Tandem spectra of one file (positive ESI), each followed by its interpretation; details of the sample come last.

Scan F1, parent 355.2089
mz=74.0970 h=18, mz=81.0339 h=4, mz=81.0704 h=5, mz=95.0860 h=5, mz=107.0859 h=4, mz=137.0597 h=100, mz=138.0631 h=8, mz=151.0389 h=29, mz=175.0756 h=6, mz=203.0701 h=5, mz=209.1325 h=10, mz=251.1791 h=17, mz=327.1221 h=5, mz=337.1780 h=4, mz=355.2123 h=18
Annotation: Small ions: 151.0389 C8H7O3+, 95.0860 C7H11+, 74.0970 C4H12N+. RT 444 s.

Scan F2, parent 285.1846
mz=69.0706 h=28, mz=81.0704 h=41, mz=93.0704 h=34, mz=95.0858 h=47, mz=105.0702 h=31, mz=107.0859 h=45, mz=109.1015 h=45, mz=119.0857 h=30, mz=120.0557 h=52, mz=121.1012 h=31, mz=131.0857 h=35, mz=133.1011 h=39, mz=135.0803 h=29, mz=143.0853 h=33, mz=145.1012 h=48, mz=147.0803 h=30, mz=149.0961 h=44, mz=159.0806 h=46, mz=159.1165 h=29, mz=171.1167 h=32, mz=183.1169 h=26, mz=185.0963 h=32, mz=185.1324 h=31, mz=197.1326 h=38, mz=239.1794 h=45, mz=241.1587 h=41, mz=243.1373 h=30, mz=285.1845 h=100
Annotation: Losses from the precursor: C3H6 to 243.1373, CH2O2 to 239.1794. Ion formula C19H25O2+; adduct and structure open. RT 441 s.

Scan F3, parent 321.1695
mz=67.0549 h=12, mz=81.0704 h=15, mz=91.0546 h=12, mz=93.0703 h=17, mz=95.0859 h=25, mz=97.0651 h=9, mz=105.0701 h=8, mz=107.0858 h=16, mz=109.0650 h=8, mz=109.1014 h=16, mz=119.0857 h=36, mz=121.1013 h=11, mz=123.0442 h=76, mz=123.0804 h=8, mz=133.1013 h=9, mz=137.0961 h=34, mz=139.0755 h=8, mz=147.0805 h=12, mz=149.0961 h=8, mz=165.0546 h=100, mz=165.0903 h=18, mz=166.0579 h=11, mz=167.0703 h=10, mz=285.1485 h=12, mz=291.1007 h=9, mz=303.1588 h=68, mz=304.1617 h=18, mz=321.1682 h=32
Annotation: Losses from the precursor: H2O to 303.1588, 2 H2O to 285.1485. Likely formula C18H24O5 ([M+H]+, ion C18H25O5+). RT 444 s.

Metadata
Source given for the study: environmental samples
MS platform: Q Exactive HF
Preparation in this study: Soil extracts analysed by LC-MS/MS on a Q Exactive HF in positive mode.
Material: forest soil
Method: positive mode LC-MS/MS, Q Exactive HF
Setting: forest
Dataset: Tuebingen Forest Soil Meta-Metabolome
Tags: Soil, Meta-Metabolome
Accession: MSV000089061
